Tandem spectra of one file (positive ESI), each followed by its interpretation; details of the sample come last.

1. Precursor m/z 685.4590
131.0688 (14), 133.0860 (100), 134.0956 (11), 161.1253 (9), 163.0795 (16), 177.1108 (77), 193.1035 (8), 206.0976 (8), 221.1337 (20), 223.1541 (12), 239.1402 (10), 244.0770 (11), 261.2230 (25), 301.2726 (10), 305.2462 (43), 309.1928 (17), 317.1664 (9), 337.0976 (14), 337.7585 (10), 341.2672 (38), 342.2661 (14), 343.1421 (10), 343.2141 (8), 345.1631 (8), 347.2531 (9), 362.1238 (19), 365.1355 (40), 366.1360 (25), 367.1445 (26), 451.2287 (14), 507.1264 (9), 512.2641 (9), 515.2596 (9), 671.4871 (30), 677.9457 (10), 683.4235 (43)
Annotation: Fragments with one fitting formula: 134.0956 C9H12N+, 133.0860 C6H13O3+. Commonly read as 133.0860 (polyethylene glycol unit), though other structures fit. No formula scored well. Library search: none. RT 429 s.

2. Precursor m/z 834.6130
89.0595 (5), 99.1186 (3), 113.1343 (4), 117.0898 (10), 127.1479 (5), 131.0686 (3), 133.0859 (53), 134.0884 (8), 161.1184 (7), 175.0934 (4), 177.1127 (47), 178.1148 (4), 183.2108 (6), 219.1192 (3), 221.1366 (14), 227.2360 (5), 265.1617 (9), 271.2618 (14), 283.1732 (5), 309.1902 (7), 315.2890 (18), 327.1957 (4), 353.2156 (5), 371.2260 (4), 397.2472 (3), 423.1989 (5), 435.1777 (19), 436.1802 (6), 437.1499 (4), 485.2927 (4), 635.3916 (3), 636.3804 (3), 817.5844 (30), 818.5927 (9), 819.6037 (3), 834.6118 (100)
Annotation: Best ion formula, uncertain: C41H88NO15+. Confidence 0.56. RT 439 s.
Fragment ions: 89.0595: C4H9O2+; 117.0898: C6H13O2+; 127.1479: C9H19+; 133.0859: C6H13O3+; 183.2108: C13H27+; 221.1366: C10H21O5+; 227.2360: C15H31O+; 271.2618: C17H35O2+; 283.1732: C12H27O7+; 309.1902: C14H29O7+; 315.2890: C19H39O3+; 327.1957: C21H27O3+; 353.2156: C16H33O8+; 371.2260: C16H35O9+; 423.1989: C22H31O8+; 437.1499: C14H29O15+; 636.3804: C27H58NO15+; 817.5844: C41H85O15+; 834.6118: precursor
Possible structures for C41H84O15 [M+NH4]+ (probability): 33% CCCCCCCCCCCCCOCCOCCOCCOCCOCCOCCOCCOCCOCCOCCOCCOCCOCCOCCO; 8% CC(C)CCCCCCCCCCOCCOCCOCCOCCOCCOCCOCCOCCOCCOCCOCCOCCOCCOCCO; 59% other

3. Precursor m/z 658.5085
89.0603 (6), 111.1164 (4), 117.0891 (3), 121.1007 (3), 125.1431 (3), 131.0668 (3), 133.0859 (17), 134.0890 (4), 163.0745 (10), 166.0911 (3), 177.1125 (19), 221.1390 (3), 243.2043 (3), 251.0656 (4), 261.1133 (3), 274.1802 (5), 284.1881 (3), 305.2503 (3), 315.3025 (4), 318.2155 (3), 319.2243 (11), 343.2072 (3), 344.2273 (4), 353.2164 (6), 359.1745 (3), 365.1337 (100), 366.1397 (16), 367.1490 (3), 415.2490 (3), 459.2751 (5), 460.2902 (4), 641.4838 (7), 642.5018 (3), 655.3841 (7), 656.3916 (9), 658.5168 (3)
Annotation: Composition C33H72NO11+; not identified further. A better scan would help confirm this. Some main peaks are unassigned, so the spectrum may be mixed. RT 435 s.

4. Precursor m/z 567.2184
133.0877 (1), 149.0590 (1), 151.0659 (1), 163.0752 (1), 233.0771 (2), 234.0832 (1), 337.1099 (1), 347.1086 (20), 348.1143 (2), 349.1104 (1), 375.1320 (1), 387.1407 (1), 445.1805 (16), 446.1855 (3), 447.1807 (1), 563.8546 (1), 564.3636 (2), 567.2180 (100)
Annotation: Likely formula C29H36O10 ([M+Na]+, ion C29H36NaO10+). Confidence 0.83. RT 438 s.
Fragment ions: 149.0590: C9H9O2+; 233.0771: C11H14NaO4+; 347.1086: C16H20NaO7+; 445.1805: C22H30NaO8+; 567.2180: precursor

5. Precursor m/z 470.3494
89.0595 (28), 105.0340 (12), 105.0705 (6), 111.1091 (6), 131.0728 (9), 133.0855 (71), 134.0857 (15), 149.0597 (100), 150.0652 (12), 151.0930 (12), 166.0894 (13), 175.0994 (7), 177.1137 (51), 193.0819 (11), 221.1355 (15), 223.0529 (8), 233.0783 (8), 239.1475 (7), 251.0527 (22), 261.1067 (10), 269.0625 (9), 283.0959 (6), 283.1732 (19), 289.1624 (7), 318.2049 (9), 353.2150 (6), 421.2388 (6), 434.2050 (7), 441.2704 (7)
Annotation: Fragments with one fitting formula: 133.0855 C6H13O3+, 89.0595 C4H9O2+. Commonly read as 133.0855 (polyethylene glycol unit), 89.0595 (polyethylene glycol unit), though other structures fit. No formula scored well. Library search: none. RT 440 s.

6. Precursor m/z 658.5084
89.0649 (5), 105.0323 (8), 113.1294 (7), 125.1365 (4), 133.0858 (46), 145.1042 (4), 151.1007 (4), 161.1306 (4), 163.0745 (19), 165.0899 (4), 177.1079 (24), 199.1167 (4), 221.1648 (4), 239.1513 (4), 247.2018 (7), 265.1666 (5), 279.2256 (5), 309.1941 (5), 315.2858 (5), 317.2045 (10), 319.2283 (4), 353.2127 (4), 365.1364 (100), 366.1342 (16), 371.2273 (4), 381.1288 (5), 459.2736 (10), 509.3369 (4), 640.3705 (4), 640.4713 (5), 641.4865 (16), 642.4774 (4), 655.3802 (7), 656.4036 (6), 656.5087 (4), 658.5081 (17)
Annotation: Composition C33H72NO11+; not identified further. A better scan would help confirm this. Some main peaks are unassigned, so the spectrum may be mixed. RT 436 s.

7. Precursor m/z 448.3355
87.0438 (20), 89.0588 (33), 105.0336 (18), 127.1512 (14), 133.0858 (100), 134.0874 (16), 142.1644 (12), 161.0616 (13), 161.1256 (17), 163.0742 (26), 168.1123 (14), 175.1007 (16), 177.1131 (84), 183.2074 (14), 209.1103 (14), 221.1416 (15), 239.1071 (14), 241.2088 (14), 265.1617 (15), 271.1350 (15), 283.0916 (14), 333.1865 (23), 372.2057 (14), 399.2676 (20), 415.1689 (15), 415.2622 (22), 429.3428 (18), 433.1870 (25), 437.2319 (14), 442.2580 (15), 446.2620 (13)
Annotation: Fragments with one fitting formula: 168.1123 C8H14N3O+, 133.0858 C6H13O3+, 89.0588 C4H9O2+, 87.0438 C4H7O2+. Commonly read as 133.0858 (polyethylene glycol unit), 89.0588 (polyethylene glycol unit), though other structures fit. No formula scored well. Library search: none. RT 437 s.

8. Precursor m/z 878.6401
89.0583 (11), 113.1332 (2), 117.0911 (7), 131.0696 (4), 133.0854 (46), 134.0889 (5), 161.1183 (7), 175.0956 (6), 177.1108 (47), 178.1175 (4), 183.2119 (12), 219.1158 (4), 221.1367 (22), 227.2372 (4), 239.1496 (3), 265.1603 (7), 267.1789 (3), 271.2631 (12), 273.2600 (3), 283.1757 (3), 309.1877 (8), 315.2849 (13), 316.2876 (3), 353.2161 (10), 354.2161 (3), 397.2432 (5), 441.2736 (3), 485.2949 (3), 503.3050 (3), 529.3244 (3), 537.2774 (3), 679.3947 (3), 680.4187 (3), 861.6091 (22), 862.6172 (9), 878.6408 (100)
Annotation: Likely formula C43H88O16 ([M+NH4]+, ion C43H92NO16+). Confidence 0.70. RT 439 s.
Fragment ions: 117.0911: C6H13O2+; 131.0696: C6H11O3+; 133.0854: C6H13O3+; 175.0956: C8H15O4+; 177.1108: C8H17O4+; 219.1158: C17H15+; 221.1367: C10H21O5+; 227.2372: C15H31O+; 267.1789: C12H27O6+; 271.2631: C17H35O2+; 283.1757: C12H27O7+; 353.2161: C16H33O8+; 397.2432: C18H37O9+; 503.3050: C22H47O12+; 861.6091: C43H89O16+; 878.6408: precursor
Possible structures for C43H88O16 [M+NH4]+ (probability): 42% CCCCCCCCCCCCCOCCOCCOCCOCCOCCOCCOCCOCCOCCOCCOCCOCCOCCOCCOCCO; 7% CC(C)CCCCCCCCCCOCCOCCOCCOCCOCCOCCOCCOCCOCCOCCOCCOCCOCCOCCOCCO; 51% other

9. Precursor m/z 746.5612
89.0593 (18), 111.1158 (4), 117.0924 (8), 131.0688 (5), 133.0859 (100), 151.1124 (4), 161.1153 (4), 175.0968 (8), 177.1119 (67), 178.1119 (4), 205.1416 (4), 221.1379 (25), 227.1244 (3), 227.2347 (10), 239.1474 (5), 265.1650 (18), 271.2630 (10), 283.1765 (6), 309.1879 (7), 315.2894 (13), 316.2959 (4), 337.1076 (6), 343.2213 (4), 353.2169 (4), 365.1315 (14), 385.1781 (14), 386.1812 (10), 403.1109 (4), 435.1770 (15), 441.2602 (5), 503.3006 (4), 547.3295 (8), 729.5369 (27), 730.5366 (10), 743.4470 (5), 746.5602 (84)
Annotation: Best ion formula, uncertain: C37H80NO13+. Confidence 0.53. RT 440 s.
Fragment ions: 89.0593: C4H9O2+; 133.0859: C6H13O3+; 175.0968: C8H15O4+; 177.1119: C8H17O4+; 221.1379: C10H21O5+; 239.1474: C10H23O6+; 265.1650: C12H25O6+; 271.2630: C17H35O2+; 315.2894: C19H39O3+; 353.2169: C16H33O8+; 547.3295: C24H51O13+; 729.5369: C37H77O13+; 746.5602: precursor
Possible structures for C37H76O13 [M+NH4]+ (probability): 28% CCCCCCCCCCCCCOCCOCCOCCOCCOCCOCCOCCOCCOCCOCCOCCOCCO; 4% CC(C)CCCCCCCCCCOCCOCCOCCOCCOCCOCCOCCOCCOCCOCCOCCOCCO; 3% CCCCCCC(CCCCC)COCCOCCOCCOCCOCCOCCOCCOCCOCCOCCOCCOCCO; 65% other

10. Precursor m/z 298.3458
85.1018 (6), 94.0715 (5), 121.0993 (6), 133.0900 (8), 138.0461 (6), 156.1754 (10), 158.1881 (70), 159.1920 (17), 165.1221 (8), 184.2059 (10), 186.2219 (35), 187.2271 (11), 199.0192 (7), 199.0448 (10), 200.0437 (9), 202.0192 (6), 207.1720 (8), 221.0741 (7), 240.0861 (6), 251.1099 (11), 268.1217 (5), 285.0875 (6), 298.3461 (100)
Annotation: Composition C20H44N+; not identified further. A better scan would help confirm this. RT 430 s.

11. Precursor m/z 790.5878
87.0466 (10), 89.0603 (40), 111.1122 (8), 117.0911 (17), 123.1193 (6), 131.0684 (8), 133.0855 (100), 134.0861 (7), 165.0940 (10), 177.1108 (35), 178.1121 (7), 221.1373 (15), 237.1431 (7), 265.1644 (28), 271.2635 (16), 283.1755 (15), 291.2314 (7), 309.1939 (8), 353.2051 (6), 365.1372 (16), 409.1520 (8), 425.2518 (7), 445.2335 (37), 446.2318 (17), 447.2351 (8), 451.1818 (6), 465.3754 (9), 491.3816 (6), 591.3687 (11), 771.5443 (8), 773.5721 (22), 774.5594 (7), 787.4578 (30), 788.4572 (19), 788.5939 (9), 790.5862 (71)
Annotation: Best ion formula, uncertain: C39H84NO14+. A better scan would help confirm this. Confidence 0.72. RT 432 s.
Fragment ions: 89.0603: C4H9O2+; 117.0911: C6H13O2+; 133.0855: C6H13O3+; 177.1108: C8H17O4+; 221.1373: C10H21O5+; 265.1644: C12H25O6+; 271.2635: C17H35O2+; 283.1755: C12H27O7+; 291.2314: C19H31O2+; 409.1520: C13H29O14+; 425.2518: C23H37O7+; 465.3754: C25H53O7+; 790.5862: precursor
Possible structures for C39H80O14 [M+NH4]+ (probability): 11% CCCCCCCCCCCCCOCCOCCOCCOCCOCCOCCOCCOCCOCCOCCOCCOCCOCCO; 89% other

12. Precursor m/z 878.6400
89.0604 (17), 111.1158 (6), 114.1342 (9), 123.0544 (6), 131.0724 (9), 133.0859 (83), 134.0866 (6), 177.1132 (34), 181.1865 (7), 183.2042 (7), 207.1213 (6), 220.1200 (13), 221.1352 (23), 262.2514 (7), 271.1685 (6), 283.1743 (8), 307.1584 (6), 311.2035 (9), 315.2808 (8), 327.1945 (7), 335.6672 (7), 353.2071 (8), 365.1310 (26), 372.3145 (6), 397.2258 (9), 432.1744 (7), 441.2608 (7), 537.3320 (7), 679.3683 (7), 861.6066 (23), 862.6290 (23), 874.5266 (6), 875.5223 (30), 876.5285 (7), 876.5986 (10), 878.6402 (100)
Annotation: Best ion formula, uncertain: C43H92NO16+. A better scan would help confirm this. RT 432 s.

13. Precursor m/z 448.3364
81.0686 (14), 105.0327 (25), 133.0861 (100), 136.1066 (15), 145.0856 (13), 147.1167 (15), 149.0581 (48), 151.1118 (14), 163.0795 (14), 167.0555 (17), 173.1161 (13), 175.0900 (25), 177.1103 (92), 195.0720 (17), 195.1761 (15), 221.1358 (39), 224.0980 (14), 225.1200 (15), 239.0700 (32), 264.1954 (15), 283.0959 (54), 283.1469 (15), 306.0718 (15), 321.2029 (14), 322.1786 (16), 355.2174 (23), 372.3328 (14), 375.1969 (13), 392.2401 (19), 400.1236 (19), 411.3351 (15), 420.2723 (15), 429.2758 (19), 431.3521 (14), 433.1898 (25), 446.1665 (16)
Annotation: Fragments with one fitting formula: 151.1118 C10H15O+, 147.1167 C11H15+, 145.0856 C7H13O3+, 133.0861 C6H13O3+. Commonly read as 133.0861 (polyethylene glycol unit), though other structures fit. No formula scored well. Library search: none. RT 436 s.

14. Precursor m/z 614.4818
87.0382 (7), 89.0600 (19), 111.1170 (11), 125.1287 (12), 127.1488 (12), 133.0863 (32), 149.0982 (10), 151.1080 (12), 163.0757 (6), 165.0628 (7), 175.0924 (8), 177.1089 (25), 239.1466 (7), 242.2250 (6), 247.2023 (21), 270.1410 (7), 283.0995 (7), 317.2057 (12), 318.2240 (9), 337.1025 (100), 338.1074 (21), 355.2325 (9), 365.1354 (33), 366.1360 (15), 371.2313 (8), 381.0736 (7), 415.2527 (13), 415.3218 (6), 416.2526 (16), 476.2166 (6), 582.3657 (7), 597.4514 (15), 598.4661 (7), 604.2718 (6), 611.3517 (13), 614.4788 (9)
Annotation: Best ion formula, uncertain: C31H68NO10+. A better scan would help confirm this. RT 436 s.

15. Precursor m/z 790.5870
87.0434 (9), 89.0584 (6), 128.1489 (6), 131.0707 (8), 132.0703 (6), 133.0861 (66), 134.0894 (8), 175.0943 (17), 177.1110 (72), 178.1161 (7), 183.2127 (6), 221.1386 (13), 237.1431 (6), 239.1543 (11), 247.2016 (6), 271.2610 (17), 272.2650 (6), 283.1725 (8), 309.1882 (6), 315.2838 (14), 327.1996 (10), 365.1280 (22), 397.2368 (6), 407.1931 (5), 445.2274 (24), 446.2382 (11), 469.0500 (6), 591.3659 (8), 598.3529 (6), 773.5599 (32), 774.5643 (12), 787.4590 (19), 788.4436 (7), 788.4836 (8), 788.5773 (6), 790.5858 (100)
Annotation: Best ion formula, uncertain: C39H84NO14+. Confidence 0.67. RT 433 s.
Fragment ions: 87.0434: C4H7O2+; 131.0707: C6H11O3+; 133.0861: C6H13O3+; 177.1110: C8H17O4+; 221.1386: C10H21O5+; 271.2610: C17H35O2+; 327.1996: C14H31O8+; 365.1280: C11H25O13+; 397.2368: C25H33O4+; 773.5599: C39H81O14+; 790.5858: precursor
Possible structures for C39H80O14 [M+NH4]+ (probability): 20% CCCCCCCCCCCCCOCCOCCOCCOCCOCCOCCOCCOCCOCCOCCOCCOCCOCCO; 4% CC(C)CCCCCCCCCCOCCOCCOCCOCCOCCOCCOCCOCCOCCOCCOCCOCCOCCO; 76% other

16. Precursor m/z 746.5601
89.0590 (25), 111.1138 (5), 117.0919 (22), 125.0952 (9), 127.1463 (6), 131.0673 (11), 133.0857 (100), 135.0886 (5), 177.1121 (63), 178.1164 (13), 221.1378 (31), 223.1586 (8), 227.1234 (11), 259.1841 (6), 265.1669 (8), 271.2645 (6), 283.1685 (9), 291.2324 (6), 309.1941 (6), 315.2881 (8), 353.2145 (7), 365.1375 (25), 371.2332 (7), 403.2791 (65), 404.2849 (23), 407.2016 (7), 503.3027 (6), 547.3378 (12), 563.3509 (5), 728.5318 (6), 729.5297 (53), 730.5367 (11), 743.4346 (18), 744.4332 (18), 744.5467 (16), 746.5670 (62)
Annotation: Fragments with one fitting formula: 133.0857 C6H13O3+, 89.0590 C4H9O2+. Commonly read as 133.0857 (polyethylene glycol unit), 89.0590 (polyethylene glycol unit), though other structures fit. No formula scored well. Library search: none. RT 434 s.

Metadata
Organism: Homo sapiens
Acquired on: maXis
Study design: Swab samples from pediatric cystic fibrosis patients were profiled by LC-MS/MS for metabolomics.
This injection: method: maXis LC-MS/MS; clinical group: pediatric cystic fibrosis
Project: Pediatric CF samples
Keywords: Cystic fibrosis, pediatric
MassIVE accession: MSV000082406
